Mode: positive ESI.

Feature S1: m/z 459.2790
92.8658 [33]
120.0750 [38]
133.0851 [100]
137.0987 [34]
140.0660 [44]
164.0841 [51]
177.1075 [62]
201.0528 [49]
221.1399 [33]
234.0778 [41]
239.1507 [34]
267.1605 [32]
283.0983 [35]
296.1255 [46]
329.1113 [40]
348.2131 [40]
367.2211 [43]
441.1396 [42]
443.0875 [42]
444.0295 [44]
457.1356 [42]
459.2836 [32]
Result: Composition C20H43O11+; not identified further. This scan alone may not settle the call. Much of the strong signal is not assigned to this ion. RT = 2.8 min

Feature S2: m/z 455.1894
140.0684 [5]
147.1093 [5]
155.0598 [5]
199.1911 [5]
209.0830 [6]
209.1693 [10]
227.1167 [5]
227.1676 [5]
228.1573 [5]
239.0277 [5]
239.0886 [100] = C10H16NaO5+
240.0911 [13]
257.1190 [5]
299.7558 [5]
322.2435 [5]
325.1777 [5]
338.1925 [5]
340.3492 [5]
400.2196 [5]
435.3325 [8]
453.3408 [24]
453.3978 [6]
Result: Likely Lactone G (AA-DEG), O=C1CCCCC(=O)OCCOCCO1 (C10H16O5, [2M+Na]+). This ion alone may not settle the call. (p = 0.85). RT = 2.8 min

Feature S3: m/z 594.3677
89.0625 [35]
133.0883 [30]
143.1221 [32]
145.0477 [36]
145.0884 [29]
178.1254 [28]
178.9940 [33] = C3H3N2O7+
197.0755 [47] = C5H13N2O6+
240.0952 [29]
264.0920 [28] = C7H14N5O6+
303.1830 [31]
317.0520 [31]
338.8982 [31]
356.2002 [28] = C13H30N3O8+
378.9894 [28]
504.1148 [28]
525.1833 [31]
533.1033 [29]
577.3438 [100] = C26H49N4O10+
578.3323 [42]
582.9863 [31]
594.3665 [90] = precursor
Result: Tentative composition C26H52N5O10+. This ion alone may not settle the call. (p = 0.52). RT = 2.8 min

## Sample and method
Organism or sample type: Homo sapiens
Acquired on: maXis
Method: C18 positive ESI, maXis Q-TOF
Time: week 9
Material: skin swab, Arm
Treatment: personal products resumed
Clinical group: healthy
Data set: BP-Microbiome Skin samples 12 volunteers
